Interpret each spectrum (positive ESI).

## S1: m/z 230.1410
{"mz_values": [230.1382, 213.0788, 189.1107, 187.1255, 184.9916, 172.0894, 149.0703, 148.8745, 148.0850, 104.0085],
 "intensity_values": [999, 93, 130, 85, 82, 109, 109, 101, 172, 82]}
No annotation. RT 9.9 min.

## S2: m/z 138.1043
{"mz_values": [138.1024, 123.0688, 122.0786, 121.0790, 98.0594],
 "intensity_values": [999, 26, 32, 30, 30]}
C7H12N3+; most likely C7H11N3 as [M+H]+. No structure assigned. RT 9.9 min.

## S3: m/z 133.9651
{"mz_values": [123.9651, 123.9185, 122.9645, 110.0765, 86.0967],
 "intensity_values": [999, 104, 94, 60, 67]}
Reads as inorganic or metal-containing ion. RT 9.4 min.

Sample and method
Source: Homo sapiens
Acquired on: impact
Sample metadata: material: feces; clinical group: healthy; time: day 12; extract: ethanol-water (9:1); method: C18 reverse phase, ESI positive, Maxis Impact HD
Project: Malawi Legume Study
Accession: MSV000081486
